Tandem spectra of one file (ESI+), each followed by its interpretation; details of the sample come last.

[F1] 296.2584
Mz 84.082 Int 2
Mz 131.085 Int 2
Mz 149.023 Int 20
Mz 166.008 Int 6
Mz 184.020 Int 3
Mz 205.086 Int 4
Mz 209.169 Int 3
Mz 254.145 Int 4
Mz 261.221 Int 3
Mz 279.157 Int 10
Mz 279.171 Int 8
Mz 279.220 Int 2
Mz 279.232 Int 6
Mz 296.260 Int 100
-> Precursor loses NH3 to 279.232. Best ion formula, uncertain: C18H34NO2+. A better scan would help confirm this. Elutes at 1.4 min.

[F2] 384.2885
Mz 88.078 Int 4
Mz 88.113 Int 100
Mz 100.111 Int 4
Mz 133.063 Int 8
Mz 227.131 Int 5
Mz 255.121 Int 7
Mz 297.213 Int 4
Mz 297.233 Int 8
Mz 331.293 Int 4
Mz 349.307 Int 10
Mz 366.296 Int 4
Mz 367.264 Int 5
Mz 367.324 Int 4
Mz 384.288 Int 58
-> Low-mass fragments fit 88.113 C5H14N+. Candidate ion formulas, none certain: C25H38NO2+ 0.23. Elutes at 1.3 min.

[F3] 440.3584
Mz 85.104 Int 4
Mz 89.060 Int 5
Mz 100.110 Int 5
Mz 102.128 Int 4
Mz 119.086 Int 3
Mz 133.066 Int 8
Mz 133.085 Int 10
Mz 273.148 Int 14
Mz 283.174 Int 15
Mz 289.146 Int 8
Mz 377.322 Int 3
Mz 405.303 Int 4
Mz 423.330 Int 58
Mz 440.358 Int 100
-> [M+NH4]+ of C22H46O7; a weak lead is CCCCCCCCCCOCCOCCOCCOCCOCCOCCO or something close to it. Class: Organooxygen compounds. Confidence 0.54. Elutes at 1.2 min.
Chance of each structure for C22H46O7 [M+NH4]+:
  CCCCCCCCCCOCCOCCOCCOCCOCCOCCO 54%
  CC(C)CCCCCCCOCCOCCOCCOCCOCCOCCO 4%
  CCCCCC(CCC)COCCOCCOCCOCCOCCOCCO 3%
  not listed 39%

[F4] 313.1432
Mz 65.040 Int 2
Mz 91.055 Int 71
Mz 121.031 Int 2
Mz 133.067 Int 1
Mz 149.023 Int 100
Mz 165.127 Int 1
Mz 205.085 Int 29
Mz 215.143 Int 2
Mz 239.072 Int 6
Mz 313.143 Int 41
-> Likely Benzyl butyl phthalate, CCCCOC(=O)c1ccccc1C(=O)OCc1ccccc1 or a close isomer (C19H20O4, [M+H]+). Class: Benzene and substituted derivatives. Confidence 0.81. Elutes at 1.1 min.
Chance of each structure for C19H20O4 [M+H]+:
  Benzyl butyl phthalate, CCCCOC(=O)c1ccccc1C(=O)OCc1ccccc1 45%
  not listed 55%

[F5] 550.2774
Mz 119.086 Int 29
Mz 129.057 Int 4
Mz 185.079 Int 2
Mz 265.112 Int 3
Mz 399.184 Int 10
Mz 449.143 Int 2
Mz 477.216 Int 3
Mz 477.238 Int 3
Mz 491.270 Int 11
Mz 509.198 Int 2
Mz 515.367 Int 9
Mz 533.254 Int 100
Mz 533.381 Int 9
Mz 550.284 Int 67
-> Precursor loses NH3 to 533.254. Best ion formula, uncertain: C32H40NO7+. Confidence 0.58. Elutes at 1.3 min.

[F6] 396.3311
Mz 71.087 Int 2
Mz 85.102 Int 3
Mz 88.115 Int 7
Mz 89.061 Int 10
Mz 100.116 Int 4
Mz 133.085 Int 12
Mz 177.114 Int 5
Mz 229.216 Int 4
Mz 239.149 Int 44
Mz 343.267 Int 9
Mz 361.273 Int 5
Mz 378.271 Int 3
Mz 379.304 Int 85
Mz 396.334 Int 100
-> C20H46NO6+; most likely C20H42O6 as [M+NH4]+. No structure assigned. Class: Organooxygen compounds. A better scan would help confirm this. Confidence 0.91. Elutes at 1.1 min.
Chance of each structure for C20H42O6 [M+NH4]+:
  2-[2-[2-[2-(2-decoxyethoxy)ethoxy]ethoxy]ethoxy]ethanol, CCCCCCCCCCOCCOCCOCCOCCOCCO 48%
  CC(C)CCCCCCCOCCOCCOCCOCCOCCO 7%
  CCCCCCC(C)CCOCCOCCOCCOCCOCCO 4%
  CC(C)CCCC(C)CCOCCOCCOCCOCCOCCO 3%
  CCCCCCCC(C)COCCOCCOCCOCCOCCO 3%
  not listed 35%

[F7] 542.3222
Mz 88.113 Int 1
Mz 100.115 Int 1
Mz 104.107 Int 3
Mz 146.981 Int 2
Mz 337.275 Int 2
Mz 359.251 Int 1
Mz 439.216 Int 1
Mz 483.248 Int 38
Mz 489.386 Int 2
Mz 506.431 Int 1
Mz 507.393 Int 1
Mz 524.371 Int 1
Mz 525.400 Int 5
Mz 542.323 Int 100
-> C26H50NNaO7P+; most likely C26H50NO7P as [M+Na]+. No structure assigned. Class: Glycerophospholipids. Confidence 0.94. Elutes at 1.4 min.

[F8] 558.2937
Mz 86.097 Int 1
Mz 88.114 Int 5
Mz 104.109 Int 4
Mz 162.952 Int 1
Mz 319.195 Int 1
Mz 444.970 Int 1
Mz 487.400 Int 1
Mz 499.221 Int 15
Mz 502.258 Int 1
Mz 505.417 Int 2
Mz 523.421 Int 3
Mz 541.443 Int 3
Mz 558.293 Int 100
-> Precursor loses C3H9N to 499.221. Best ion formula, uncertain: C26H50KNO7P+. Another ion of the same compound would help confirm this. Elutes at 1.3 min.

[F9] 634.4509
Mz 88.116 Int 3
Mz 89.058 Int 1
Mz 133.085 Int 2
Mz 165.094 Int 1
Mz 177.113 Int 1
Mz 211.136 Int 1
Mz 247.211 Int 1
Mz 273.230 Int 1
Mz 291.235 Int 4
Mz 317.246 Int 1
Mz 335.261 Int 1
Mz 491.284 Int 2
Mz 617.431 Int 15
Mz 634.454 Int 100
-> [M+NH4]+ of C33H60O10; best candidate, uncertain: Nonoxynol-9, CCCCCCCCCc1ccc(OCCOCCOCCOCCOCCOCCOCCOCCOCCO)cc1. Class: Phenol ethers. A better scan would help confirm this. Confidence 0.69. Elutes at 1.3 min.
Chance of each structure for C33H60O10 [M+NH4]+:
  Nonoxynol-9, CCCCCCCCCc1ccc(OCCOCCOCCOCCOCCOCCOCCOCCOCCO)cc1 69%
  CCC(C)CCC(CC)c1ccc(OCCOCCOCCOCCOCCOCCOCCOCCOCCO)cc1 6%
  CCC(C)CC(C)(CC)c1ccc(OCCOCCOCCOCCOCCOCCOCCOCCOCCO)cc1 4%
  CCCCCCC(C)(C)c1ccc(OCCOCCOCCOCCOCCOCCOCCOCCOCCO)cc1 3%
  not listed 18%

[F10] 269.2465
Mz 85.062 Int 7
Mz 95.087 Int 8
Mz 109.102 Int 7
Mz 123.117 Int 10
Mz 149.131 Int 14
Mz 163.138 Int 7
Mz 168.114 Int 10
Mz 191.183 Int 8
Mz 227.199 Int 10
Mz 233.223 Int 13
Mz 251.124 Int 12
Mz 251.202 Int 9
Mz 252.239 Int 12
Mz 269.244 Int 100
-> Low-mass fragments fit 123.117 C9H15+, 109.102 C8H13+. Elutes at 1.1 min.

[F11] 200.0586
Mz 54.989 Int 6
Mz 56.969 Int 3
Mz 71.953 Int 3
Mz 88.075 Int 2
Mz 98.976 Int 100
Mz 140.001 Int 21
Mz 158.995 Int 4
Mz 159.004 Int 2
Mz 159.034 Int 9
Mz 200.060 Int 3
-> Probably not a sample metabolite as such: calcium adduct ion, CaC7H14NO3+. Confidence 0.58. Elutes at 1.1 min.

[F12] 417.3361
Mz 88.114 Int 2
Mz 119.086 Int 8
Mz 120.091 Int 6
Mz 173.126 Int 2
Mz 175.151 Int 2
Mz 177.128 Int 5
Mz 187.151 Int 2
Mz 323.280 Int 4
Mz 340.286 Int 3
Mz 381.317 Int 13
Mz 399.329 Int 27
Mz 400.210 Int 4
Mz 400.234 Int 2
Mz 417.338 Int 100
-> Precursor loses H2O to 399.329, 2 H2O to 381.317. C27H45O3+; most likely C27H44O3 as [M+H]+. No structure assigned. Class: Steroids and steroid derivatives. Confidence 0.80. Elutes at 1.2 min.
Chance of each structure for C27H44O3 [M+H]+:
  Tacalcitol, C=C1C(=CC=C2CCCC3(C)C2CCC3C(C)CCC(O)C(C)C)CC(O)CC1O 27%
  Secalciferol, C=C1CCC(O)CC1=CC=C1CCCC2(C)C1CCC2C(C)CCC(O)C(C)(C)O 10%
  not listed 63%

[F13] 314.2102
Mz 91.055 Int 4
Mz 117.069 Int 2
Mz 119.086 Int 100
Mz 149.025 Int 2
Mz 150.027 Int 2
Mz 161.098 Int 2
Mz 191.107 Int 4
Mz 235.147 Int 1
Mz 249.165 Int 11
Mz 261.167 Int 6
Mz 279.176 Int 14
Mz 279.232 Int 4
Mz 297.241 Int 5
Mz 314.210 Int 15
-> C20H28NO2+; most likely C20H24O2 as [M+NH4]+. No structure assigned. Confidence 0.79. Elutes at 1.3 min.

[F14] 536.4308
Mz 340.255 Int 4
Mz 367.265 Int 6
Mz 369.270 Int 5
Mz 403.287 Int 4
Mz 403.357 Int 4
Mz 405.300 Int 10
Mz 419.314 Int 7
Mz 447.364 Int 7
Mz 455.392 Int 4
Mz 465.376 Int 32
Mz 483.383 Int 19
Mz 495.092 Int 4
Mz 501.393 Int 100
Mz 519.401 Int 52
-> Precursor loses H2O + NH3 to 501.393. C32H58NO5+; most likely C32H54O5 as [M+NH4]+. No structure assigned. Confidence 0.76. Elutes at 1.4 min.

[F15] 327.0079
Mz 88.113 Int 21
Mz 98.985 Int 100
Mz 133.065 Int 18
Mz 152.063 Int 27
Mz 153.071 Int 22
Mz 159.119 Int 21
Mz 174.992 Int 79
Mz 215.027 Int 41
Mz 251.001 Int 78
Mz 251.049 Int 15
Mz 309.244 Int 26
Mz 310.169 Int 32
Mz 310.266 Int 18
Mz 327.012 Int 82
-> Ion formula C9H19Cl3O4P+; adduct and structure open. A better scan would help confirm this. Elutes at 1.3 min.

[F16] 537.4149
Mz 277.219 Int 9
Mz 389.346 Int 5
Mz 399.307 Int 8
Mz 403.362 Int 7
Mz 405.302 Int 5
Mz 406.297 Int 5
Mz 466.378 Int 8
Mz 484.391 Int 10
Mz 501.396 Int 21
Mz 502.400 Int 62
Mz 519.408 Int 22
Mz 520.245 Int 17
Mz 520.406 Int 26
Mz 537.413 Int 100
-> Precursor loses H2O to 519.408, 2 H2O to 501.396. Elutes at 1.2 min.

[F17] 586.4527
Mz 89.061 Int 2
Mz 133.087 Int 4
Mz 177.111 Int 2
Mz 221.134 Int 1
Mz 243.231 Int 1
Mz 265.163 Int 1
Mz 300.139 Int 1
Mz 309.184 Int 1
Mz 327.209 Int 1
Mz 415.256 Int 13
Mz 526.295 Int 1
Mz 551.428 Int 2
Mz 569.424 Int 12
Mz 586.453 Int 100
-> [M+NH4]+ of C29H60O10; a weak lead is CCCCCCCCCCCOCCOCCOCCOCCOCCOCCOCCOCCOCCO or something close to it. Class: Organooxygen compounds. Confidence 0.50. Elutes at 1.3 min.
Chance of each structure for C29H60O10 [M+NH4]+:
  CCCCCCCCCCCOCCOCCOCCOCCOCCOCCOCCOCCOCCO 24%
  CCCCCCCCCC(C)OCCOCCOCCOCCOCCOCCOCCOCCOCCO (in silico) 5%
  not listed 71%

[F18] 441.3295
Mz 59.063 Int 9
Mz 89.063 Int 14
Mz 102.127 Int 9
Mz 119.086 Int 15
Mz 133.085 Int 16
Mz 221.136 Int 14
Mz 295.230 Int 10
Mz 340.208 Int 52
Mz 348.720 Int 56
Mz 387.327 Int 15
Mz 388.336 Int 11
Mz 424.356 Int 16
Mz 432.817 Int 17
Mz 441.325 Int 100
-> Low-mass fragments fit 119.086 C9H11+, 102.127 C6H16N+. Elutes at 1.3 min.

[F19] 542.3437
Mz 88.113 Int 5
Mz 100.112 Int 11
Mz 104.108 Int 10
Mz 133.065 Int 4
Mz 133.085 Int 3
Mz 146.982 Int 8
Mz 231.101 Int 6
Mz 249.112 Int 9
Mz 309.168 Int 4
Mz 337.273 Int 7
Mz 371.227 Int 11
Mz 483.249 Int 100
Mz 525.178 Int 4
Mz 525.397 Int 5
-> Low-mass fragments fit 104.108 C5H14NO+, 100.112 C6H14N+, 88.113 C5H14N+. Elutes at 1.2 min.

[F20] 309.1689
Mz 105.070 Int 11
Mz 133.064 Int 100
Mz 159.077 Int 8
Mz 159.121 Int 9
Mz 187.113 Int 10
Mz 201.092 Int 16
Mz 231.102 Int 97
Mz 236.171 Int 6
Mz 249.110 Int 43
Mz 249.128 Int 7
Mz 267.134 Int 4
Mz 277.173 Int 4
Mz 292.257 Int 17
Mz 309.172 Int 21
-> Best ion formula, uncertain: C17H25O5+. A better scan would help confirm this. Elutes at 1.2 min.

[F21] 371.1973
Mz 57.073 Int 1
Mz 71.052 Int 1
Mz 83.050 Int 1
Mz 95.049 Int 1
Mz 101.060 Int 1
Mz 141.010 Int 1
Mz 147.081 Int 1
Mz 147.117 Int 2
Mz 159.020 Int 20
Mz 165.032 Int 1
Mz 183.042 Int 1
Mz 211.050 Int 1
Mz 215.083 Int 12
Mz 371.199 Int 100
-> Likely metal adduct ion. Confidence 0.51. Elutes at 1.2 min.

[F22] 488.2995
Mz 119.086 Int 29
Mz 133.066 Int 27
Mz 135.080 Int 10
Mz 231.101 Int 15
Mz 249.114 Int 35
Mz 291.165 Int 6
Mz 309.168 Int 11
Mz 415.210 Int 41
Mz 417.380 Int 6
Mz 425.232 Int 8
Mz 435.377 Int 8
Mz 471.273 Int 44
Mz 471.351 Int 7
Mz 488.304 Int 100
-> Precursor loses NH3 to 471.273. Best ion formula, uncertain: C28H42NO6+. Confidence 0.89. Elutes at 1.2 min.

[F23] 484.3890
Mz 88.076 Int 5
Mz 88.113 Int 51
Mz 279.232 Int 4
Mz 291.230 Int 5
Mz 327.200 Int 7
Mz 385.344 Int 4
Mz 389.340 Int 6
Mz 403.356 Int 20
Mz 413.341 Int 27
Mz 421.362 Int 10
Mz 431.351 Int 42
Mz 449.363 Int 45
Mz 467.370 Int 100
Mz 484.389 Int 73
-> Low-mass fragments fit 88.113 C5H14N+, 88.076 C4H10NO+. Elutes at 1.2 min.

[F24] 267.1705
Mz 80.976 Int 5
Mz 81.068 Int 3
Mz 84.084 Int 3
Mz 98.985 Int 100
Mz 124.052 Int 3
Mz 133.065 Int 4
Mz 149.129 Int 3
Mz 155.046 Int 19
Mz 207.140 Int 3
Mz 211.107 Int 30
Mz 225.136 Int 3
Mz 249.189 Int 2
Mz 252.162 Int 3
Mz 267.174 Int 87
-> Best ion formula, uncertain: C12H28O4P+. May be an in-source fragment. Confidence 0.88. Elutes at 1.2 min.

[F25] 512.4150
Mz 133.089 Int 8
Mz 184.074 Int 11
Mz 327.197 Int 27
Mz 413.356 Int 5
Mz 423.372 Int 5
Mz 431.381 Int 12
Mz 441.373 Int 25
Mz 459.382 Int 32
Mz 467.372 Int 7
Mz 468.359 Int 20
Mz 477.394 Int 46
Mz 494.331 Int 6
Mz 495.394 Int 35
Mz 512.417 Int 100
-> Best ion formula, uncertain: C26H58NO8+. A better scan would help confirm this. Elutes at 1.2 min.

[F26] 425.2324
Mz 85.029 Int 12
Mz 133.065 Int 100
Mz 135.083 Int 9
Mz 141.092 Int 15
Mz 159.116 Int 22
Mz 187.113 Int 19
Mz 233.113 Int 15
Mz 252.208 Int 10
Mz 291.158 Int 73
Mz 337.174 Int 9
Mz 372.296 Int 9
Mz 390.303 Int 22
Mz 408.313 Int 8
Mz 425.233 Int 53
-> Best ion formula, uncertain: C26H33O5+. A better scan would help confirm this. Confidence 0.71. Elutes at 1.2 min.

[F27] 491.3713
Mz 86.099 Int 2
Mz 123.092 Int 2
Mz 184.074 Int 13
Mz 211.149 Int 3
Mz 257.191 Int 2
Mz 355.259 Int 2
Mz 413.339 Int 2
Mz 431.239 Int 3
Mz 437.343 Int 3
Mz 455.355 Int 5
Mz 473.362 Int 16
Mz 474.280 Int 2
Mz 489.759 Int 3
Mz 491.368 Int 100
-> Precursor loses H2O to 473.362, 3 H2O to 437.343. Low-mass fragments fit 123.092 C7H11N2+. Elutes at 1.2 min.

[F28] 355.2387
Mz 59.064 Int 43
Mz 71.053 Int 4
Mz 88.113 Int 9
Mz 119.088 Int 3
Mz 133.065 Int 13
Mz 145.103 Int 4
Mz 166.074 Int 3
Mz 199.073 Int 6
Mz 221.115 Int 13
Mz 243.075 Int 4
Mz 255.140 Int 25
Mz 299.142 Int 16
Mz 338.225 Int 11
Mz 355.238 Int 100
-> Best ion formula, uncertain: C22H31N2O2+. Another ion of the same compound would help confirm this. Elutes at 1.3 min.

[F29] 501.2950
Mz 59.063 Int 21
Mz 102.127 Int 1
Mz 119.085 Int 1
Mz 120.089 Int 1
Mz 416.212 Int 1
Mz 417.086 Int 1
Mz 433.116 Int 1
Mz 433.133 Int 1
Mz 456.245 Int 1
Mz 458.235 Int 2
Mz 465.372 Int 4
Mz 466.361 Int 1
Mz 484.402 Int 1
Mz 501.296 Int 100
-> Best ion formula, uncertain: C28H41N2O6+. Another ion of the same compound would help confirm this. Elutes at 1.3 min.

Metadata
Species: Homo sapiens
Treatment: rest
Clinical group: scleroderma, low risk of PAH
Material: plasma
Method: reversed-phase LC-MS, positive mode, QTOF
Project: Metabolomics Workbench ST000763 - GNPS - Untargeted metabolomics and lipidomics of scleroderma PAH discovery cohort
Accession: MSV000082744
